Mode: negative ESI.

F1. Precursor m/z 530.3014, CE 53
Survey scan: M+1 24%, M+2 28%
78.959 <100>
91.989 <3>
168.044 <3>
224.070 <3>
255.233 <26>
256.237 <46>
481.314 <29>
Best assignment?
A weak lead: LPC 16:0, C24H50NO7P, [M+Cl]-. (p = 0.68). Retention 545 s.
Fragment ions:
  255.233 C16H31O2-

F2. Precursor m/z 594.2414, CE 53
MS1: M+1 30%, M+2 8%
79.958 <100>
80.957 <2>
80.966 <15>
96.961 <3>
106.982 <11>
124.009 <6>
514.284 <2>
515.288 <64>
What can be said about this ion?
C26H44NO10S2-; most likely C26H45NO10S2 as [M-H]-. No structure assigned. (p = 0.79). Retention 548 s.
Structure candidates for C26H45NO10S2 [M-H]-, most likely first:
  3-Sulfocholyltaurine, CC(CCC(=O)NCCS(=O)(=O)O)C1CCC2C3C(O)CC4CC(OS(=O)(=O)O)CCC4(C)C3CC(O)C12C, p=8%
  CC(CCC(=O)NCCS(=O)(=O)O)C1CCC2C3C(OS(=O)(=O)O)C(O)C4CC(O)CCC4(C)C3CCC12C, p=6%
  not listed, p=86%
Fragment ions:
  515.288 C26H43O10- (loss of HNS2)
  80.966 HO3S-

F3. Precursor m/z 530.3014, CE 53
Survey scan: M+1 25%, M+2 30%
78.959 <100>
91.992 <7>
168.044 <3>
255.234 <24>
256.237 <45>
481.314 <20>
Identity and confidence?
A weak lead: LPC 16:0, C24H50NO7P, [M+Cl]-. (p = 0.68). Retention 548 s.
Fragment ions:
  255.234 C16H31O2-

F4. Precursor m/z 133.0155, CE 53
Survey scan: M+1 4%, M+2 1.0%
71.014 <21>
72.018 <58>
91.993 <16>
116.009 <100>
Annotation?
Ion formula probably C5HN4O-. This scan alone may not settle the call. Much of the strong signal is not assigned to this ion. Retention 574 s.

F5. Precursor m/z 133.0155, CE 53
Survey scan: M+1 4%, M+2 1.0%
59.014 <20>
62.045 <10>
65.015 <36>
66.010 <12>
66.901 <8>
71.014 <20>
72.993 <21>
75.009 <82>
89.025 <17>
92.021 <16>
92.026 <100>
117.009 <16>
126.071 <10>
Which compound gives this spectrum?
Ion formula C4H5O5-; adduct and structure open. Much of the strong signal is not assigned to this ion. Retention 574 s.

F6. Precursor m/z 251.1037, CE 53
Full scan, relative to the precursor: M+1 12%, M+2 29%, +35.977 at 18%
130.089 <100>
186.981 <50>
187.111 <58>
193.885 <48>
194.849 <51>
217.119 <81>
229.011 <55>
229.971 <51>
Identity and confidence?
Ion formula C12H15N2O4-; adduct and structure open. This scan alone may not settle the call. Much of the strong signal is not assigned to this ion. Retention 587 s.

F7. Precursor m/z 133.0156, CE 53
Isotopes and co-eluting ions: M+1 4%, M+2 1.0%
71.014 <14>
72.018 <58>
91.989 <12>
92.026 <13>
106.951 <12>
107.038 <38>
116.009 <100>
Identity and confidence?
Ion formula probably C5HN4O-. This scan alone may not settle the call. Much of the strong signal is not assigned to this ion. Retention 599 s.

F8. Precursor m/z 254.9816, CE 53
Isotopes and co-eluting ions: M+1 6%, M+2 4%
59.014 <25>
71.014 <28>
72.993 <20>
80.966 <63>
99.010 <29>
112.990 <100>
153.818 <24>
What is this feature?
Likely inorganic or metal-containing ion. This scan alone may not settle the call. (p = 0.78). Retention 603 s.

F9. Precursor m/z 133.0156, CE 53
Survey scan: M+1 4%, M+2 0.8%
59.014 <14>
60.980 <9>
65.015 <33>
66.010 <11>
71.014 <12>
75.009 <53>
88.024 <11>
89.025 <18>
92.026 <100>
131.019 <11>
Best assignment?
C4H5O5-; most likely C4H6O5 as [M-H]-. No structure assigned. Much of the strong signal is not assigned to this ion. Retention 603 s.

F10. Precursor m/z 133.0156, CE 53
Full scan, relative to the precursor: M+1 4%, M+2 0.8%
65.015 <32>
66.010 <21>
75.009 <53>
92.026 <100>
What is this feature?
Ion formula probably C5HN4O-. This scan alone may not settle the call. Much of the strong signal is not assigned to this ion. Retention 603 s.

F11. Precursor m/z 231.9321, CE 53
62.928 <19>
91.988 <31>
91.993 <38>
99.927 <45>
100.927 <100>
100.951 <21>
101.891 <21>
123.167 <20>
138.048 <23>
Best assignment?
Likely inorganic or metal-containing ion. (p = 0.80). Retention 609 s.

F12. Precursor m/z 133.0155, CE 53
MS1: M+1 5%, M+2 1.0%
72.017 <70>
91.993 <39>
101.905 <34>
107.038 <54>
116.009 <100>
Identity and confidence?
Ion formula probably C5HN4O-. This scan alone may not settle the call. Much of the strong signal is not assigned to this ion. Retention 625 s.

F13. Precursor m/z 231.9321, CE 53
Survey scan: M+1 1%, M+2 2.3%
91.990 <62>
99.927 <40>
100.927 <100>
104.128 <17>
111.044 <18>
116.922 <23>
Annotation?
Likely inorganic or metal-containing ion. (p = 0.80). Retention 625 s.

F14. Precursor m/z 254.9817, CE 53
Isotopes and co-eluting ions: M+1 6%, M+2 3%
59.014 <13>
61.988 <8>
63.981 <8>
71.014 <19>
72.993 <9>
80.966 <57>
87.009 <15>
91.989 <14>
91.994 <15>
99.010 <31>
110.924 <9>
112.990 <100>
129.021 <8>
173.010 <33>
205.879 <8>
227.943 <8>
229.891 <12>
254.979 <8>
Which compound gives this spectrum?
Ion formula probably C6H7O9S-. Retention 628 s.

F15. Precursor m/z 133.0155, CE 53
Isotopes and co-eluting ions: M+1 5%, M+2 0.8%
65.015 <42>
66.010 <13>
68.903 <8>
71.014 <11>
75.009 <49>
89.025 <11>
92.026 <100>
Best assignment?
Ion formula probably C5HN4O-. Much of the strong signal is not assigned to this ion. Retention 628 s.

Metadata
Instrument: Thermo Q Exactive Orbitrap
This injection: run type: pooled QC; treatment group: Quality Control; sample source: Quality Control; material: Duodenum; chromatography: HILIC; Merck SeQuant ZIC-HILIC (150 x 2.1 mm, 5 µm)
Dataset: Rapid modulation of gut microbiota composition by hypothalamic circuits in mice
